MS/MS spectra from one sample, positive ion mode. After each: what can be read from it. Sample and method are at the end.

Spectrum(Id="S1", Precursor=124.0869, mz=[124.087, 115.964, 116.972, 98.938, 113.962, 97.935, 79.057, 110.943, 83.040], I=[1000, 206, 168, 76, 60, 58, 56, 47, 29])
The ion is C6H10N3+. This scan alone may not settle the call. RT 7.5 min.

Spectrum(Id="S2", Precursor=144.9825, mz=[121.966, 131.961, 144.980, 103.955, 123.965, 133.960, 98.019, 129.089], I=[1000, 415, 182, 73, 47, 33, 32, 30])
Likely inorganic or metal-containing ion. RT 7.5 min.

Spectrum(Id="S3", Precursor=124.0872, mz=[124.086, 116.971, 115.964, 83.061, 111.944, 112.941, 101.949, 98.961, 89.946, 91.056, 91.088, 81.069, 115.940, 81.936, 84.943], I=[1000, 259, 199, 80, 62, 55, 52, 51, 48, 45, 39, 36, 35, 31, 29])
Tentative composition C6H10N3+. RT 7.4 min.

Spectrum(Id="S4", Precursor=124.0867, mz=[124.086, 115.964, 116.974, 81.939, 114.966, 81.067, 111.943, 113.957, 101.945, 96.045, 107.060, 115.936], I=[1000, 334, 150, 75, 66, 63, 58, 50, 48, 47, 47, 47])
Likely inorganic or metal-containing ion. RT 7.4 min.

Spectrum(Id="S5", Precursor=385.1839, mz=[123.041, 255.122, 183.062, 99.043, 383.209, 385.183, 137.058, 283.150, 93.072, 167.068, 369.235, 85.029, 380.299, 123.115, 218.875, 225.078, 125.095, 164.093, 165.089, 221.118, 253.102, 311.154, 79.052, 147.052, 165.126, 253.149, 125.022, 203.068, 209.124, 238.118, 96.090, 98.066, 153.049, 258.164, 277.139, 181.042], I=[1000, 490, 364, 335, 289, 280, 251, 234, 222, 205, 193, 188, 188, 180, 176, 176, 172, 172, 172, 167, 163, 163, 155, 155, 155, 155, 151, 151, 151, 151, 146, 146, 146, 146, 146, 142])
Tentative composition C19H29O8+. This scan alone may not settle the call. Much of the strong signal is not assigned to this ion. RT 7.6 min.

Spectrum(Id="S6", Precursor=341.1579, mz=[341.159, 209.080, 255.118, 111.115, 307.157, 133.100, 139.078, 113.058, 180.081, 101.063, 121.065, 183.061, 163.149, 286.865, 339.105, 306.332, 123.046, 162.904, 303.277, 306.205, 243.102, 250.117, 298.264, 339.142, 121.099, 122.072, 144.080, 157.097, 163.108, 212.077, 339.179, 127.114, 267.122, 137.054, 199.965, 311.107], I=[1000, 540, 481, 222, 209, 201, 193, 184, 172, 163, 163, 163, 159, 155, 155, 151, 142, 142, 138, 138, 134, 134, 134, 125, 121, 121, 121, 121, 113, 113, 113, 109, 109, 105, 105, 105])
Tentative composition C15H26NaO7+. The call may need more than this one scan. RT 7.5 min.

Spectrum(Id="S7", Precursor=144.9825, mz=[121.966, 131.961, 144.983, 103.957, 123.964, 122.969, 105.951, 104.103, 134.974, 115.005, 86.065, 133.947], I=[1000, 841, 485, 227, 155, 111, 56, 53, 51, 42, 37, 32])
Likely inorganic or metal-containing ion. RT 7.6 min.

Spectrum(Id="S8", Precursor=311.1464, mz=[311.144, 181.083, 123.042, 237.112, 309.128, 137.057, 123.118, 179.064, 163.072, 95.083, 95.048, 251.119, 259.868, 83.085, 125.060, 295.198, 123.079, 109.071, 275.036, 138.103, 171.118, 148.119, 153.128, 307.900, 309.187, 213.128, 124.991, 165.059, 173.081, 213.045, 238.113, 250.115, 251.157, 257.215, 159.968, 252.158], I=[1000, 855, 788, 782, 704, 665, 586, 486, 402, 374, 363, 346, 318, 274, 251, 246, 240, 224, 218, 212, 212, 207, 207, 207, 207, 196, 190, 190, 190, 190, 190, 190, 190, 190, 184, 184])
Small ions: 171.118 C13H15+, 153.128 C10H17O+, 123.118 C9H15+, 83.085 C6H11+. RT 7.5 min.

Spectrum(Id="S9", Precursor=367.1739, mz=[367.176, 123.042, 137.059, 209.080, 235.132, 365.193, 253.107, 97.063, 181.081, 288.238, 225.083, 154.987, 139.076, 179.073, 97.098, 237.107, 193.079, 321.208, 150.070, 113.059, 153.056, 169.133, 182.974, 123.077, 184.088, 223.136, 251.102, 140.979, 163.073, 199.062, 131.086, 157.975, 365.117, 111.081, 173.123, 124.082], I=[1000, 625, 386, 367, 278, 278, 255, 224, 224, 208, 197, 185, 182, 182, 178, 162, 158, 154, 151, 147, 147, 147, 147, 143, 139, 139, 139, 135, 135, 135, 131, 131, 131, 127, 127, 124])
Tentative composition C17H28NaO7+. The call may need more than this one scan. RT 7.5 min.

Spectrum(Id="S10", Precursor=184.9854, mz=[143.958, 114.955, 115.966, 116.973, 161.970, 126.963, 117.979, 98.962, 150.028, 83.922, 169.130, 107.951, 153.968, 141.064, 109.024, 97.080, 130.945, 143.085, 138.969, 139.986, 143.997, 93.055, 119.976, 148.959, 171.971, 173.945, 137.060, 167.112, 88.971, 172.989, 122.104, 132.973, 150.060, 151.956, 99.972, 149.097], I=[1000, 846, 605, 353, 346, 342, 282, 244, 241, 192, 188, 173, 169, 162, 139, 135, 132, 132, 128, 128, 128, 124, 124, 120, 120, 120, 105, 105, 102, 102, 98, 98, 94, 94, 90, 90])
Likely inorganic or metal-containing ion. RT 7.5 min.

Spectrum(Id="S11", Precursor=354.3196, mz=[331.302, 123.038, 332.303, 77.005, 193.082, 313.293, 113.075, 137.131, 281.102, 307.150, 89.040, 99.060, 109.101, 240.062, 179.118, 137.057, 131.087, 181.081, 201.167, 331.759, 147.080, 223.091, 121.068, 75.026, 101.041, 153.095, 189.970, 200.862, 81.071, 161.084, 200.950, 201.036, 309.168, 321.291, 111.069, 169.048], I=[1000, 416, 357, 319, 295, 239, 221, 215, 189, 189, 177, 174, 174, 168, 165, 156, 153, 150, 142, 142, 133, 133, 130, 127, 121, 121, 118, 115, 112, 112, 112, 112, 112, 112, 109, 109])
Small ions: 109.101 C8H13+, 81.071 C6H9+. RT 7.4 min.

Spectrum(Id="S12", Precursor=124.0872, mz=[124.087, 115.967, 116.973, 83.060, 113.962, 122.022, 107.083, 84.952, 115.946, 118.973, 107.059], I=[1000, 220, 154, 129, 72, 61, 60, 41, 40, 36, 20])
The ion is C6H10N3+. This scan alone may not settle the call. RT 7.4 min.

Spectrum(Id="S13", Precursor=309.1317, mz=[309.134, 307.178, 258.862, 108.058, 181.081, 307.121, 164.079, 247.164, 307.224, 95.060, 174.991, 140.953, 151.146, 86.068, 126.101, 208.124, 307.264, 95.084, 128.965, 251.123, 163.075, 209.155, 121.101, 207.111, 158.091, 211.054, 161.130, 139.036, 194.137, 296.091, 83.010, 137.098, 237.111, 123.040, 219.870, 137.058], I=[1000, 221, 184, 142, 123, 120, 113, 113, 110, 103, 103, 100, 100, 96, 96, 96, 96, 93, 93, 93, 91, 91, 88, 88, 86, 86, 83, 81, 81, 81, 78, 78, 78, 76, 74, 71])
Small ions: 95.060 C5H7N2+. RT 7.6 min.

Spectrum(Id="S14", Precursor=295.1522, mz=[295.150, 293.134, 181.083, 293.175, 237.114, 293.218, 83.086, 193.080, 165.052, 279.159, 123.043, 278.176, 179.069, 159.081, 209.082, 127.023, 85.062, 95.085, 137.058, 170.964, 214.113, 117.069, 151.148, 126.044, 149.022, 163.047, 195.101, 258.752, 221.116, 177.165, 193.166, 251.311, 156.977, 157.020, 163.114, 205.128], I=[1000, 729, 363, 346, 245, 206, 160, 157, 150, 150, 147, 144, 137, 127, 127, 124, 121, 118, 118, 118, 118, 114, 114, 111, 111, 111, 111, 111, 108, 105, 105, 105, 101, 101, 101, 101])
Small ions: 151.148 C11H19+, 83.086 C6H11+. RT 7.5 min.

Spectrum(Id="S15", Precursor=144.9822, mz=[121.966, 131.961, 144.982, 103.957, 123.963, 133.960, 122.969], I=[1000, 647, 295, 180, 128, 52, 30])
Likely inorganic or metal-containing ion. RT 7.6 min.

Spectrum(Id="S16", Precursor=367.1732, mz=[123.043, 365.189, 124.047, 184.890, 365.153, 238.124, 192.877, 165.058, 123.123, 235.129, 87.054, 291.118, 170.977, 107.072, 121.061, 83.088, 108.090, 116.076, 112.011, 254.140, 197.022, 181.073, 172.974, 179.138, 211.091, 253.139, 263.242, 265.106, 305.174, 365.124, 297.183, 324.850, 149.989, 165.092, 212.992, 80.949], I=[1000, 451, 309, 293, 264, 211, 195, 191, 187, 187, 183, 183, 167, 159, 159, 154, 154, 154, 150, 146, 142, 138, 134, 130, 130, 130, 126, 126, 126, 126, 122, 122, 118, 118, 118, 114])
Tentative composition C17H28NaO7+. The call may need more than this one scan. Much of the strong signal is not assigned to this ion. RT 7.5 min.

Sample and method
Mass spectrometer: maXis
Method: maXis
Run type: blank
Project: UCSF E lenta cultures of 30 isolates
Repository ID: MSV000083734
